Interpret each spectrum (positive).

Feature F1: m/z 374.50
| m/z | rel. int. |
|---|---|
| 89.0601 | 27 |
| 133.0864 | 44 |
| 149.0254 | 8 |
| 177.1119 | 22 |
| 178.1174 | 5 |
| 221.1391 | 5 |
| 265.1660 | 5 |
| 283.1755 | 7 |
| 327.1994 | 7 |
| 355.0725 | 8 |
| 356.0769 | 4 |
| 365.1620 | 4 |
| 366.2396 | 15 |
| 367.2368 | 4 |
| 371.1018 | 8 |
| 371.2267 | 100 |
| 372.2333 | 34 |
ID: Likely siloxane background ion. This scan alone may not settle the call. Confidence 0.93. RT = 443 s

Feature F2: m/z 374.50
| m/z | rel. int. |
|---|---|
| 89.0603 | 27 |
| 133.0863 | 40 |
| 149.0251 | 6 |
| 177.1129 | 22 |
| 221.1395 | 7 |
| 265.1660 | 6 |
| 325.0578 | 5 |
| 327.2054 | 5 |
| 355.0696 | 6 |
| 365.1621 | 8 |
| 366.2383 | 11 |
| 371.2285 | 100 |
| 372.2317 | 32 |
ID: Likely siloxane background ion. This scan alone may not settle the call. Confidence 0.93. RT = 442 s

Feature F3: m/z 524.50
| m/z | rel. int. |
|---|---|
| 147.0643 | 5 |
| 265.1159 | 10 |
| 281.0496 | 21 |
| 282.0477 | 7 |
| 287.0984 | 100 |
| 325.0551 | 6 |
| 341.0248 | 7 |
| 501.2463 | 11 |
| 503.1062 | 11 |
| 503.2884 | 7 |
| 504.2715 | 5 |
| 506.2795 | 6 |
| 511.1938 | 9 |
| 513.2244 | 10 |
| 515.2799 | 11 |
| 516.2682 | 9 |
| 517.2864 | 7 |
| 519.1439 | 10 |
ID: Likely siloxane background ion. This scan alone may not settle the call. Confidence 0.93. RT = 442 s

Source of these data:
Sample origin: Homo sapiens
MS platform: TripleTOF 5600+
Clinical group: NASH with hepatocellular carcinoma
Method: SWATH positive mode
Material: serum
Study: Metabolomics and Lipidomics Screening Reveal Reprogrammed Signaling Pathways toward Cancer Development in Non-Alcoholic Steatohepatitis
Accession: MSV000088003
